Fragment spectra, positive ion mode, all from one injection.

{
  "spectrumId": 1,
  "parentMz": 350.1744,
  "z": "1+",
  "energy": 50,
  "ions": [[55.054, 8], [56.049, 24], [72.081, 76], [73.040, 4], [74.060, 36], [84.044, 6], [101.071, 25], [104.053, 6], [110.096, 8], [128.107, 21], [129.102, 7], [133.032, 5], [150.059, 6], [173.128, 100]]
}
[M+H]+ of C14H27N3O5S; a weak lead is Thr-Val-Met, CSCCC(NC(=O)C(NC(=O)C(N)C(C)O)C(C)C)C(=O)O or something close to it. Likely class: Carboxylic acids and derivatives. It comes off at 5.3 min.
Ranked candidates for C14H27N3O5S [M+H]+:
Thr-Val-Met, CSCCC(NC(=O)C(NC(=O)C(N)C(C)O)C(C)C)C(=O)O, p=0.68
Val-Thr-Met, CSCCC(NC(=O)C(NC(=O)C(N)C(C)C)C(C)O)C(=O)O, p=0.05
other, p=0.27
Peak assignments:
173.128 C8H17N2O2+ (loss of C6H11NO3S)
150.059 C5H12NO2S+
133.032 C5H9O2S+
129.102 C6H13N2O+
128.107 C7H14NO+
110.096 C7H12N+
104.053 C4H10NS+
101.071 C4H9N2O+
84.044 C4H6NO+
74.060 C3H8NO+
72.081 C4H10N+
56.049 C3H6N+
55.054 C4H7+

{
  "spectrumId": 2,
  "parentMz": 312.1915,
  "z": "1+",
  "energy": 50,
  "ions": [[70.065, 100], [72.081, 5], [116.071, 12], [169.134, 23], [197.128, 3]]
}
[M+H]+ of C15H25N3O4; a weak lead is Pro-Val-Pro, CC(C)C(NC(=O)C1CCCN1)C(=O)N1CCCC1C(=O)O or something close to it. Likely class: Carboxylic acids and derivatives. It comes off at 5.3 min.
Ranked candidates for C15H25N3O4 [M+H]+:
Pro-Val-Pro, CC(C)C(NC(=O)C1CCCN1)C(=O)N1CCCC1C(=O)O, p=0.64
Val-pro-pro, CC(C)C(N)C(=O)N1CCCC1C(=O)N1CCCC1C(=O)O, p=0.06
other, p=0.30
Peak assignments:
169.134 C9H17N2O+ (loss of C6H9NO3)
116.071 C5H10NO2+ (loss of C10H16N2O2)
72.081 C4H10N+
70.065 C4H8N+

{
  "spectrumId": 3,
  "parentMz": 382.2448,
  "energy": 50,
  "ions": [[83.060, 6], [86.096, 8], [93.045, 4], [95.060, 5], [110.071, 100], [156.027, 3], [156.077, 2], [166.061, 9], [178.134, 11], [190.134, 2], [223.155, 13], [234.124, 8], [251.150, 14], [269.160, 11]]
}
[M+H]+ of C18H31N5O4; a weak lead is CCC(C)C(N)C(=O)NC(Cc1cnc[nH]1)C(=O)NC(CC(C)C)C(=O)O or something close to it. Likely class: Polypeptides. It comes off at 5.3 min.
Ranked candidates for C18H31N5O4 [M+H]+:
CC(C)CC(N)C(=O)NC(Cc1cnc[nH]1)C(=O)NC(CC(C)C)C(=O)O, p=0.15
CCC(C)C(NC(=O)C(Cc1cnc[nH]1)NC(=O)C(N)CC(C)C)C(=O)O, p=0.09
CCC(C)C(N)C(=O)NC(Cc1cnc[nH]1)C(=O)NC(CC(C)C)C(=O)O, p=0.05
CCC(C)C(N)C(=O)NC(Cc1cnc[nH]1)C(=O)NC(C(=O)O)C(C)CC, p=0.04
other, p=0.67
Peak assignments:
269.160 C12H21N4O3+ (loss of C6H11NO)
251.150 C12H19N4O2+ (loss of C6H13NO2)
234.124 C12H16N3O2+ (loss of C6H16N2O2)
223.155 C11H19N4O+ (loss of C7H13NO3)
178.134 C10H16N3+
166.061 C7H8N3O2+
110.071 C5H8N3+
95.060 C5H7N2+
93.045 C5H5N2+
86.096 C5H12N+
83.060 C4H7N2+

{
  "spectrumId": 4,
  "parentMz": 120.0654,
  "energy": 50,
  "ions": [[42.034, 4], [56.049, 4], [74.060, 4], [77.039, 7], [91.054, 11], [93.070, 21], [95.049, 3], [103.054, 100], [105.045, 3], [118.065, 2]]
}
Composition C4H10NO3+; not identified further. The spectrum may be mixed. It comes off at 5.3 min.

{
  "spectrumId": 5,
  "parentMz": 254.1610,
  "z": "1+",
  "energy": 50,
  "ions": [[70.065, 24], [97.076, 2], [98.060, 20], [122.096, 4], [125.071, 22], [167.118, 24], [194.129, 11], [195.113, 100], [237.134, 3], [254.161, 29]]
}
[M+H]+ of C11H19N5O2; a weak lead is Verpacamide A, NC(N)=NCCCC1NC(=O)C2CCCN2C1=O or something close to it. Likely class: Carboxylic acids and derivatives. It comes off at 5.3 min.
Ranked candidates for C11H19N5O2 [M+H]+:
Verpacamide A, NC(N)=NCCCC1NC(=O)C2CCCN2C1=O, p=0.59
other, p=0.41
Peak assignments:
254.161 C11H20N5O2+ (precursor)
195.113 C10H15N2O2+ (loss of CH5N3)
194.129 C10H16N3O+ (loss of CH4N2O)
167.118 C9H15N2O+ (loss of C2H5N3O)
125.071 C6H9N2O+ (loss of C5H11N3O)
98.060 C5H8NO+ (loss of C6H12N4O)
70.065 C4H8N+ (loss of C7H12N4O2)

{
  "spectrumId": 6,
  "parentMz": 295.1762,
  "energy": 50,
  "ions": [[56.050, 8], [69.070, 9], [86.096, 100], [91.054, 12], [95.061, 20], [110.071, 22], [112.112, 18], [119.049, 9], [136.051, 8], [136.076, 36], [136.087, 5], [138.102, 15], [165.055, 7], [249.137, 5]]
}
Ion formula probably C14H23N4O3+. Another ion of the same compound would help confirm this. The spectrum may be mixed. It comes off at 5.3 min.
Peak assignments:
165.055 C9H9O3+ (loss of C5H14N4)
138.102 C7H12N3+ (loss of C7H11NO3)
136.087 C7H10N3+ (loss of C7H13NO3)
136.076 C8H10NO+ (loss of C6H13N3O2)
136.051 C6H6N3O+ (loss of C8H17NO2)
119.049 C8H7O+ (loss of C6H16N4O2)
112.112 C7H14N+ (loss of C7H9N3O3)
110.071 C5H8N3+ (loss of C9H15NO3)
95.061 C5H7N2+
91.054 C7H7+
86.096 C5H12N+
69.070 C5H9+
56.050 C3H6N+

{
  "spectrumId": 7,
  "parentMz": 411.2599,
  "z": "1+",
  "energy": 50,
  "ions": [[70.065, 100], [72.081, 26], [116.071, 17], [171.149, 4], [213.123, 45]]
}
[M+H]+ of C20H34N4O5; a weak lead is CC(C)C(N)C(=O)NC(C(=O)N1CCCC1C(=O)N1CCCC1C(=O)O)C(C)C or something close to it. Likely class: Polypeptides. It comes off at 5.3 min.
Ranked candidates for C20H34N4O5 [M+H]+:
CC(C)C(N)C(=O)NC(C(=O)N1CCCC1C(=O)N1CCCC1C(=O)O)C(C)C, p=0.56
other, p=0.44
Peak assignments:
213.123 C10H17N2O3+ (loss of C10H18N2O2)
116.071 C5H10NO2+
72.081 C4H10N+
70.065 C4H8N+

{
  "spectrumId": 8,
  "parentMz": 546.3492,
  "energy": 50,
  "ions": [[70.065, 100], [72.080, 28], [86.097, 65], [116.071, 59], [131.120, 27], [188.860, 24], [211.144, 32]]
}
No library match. No formula scored well. Small ions: 116.071 C5H10NO2+, 86.097 C5H12N+, 72.080 C4H10N+, 70.065 C4H8N+. Possible markers: 86.097 (leucine or isoleucine immonium), 70.065 (proline immonium). It comes off at 5.3 min.

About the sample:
Organism: Escherichia coli
Acquired on: Thermo Orbitrap Exploris 240
Run details: strain: clinical isolate; dose: 4x MIC; material: culture supernatant; time: 0 h
Dataset: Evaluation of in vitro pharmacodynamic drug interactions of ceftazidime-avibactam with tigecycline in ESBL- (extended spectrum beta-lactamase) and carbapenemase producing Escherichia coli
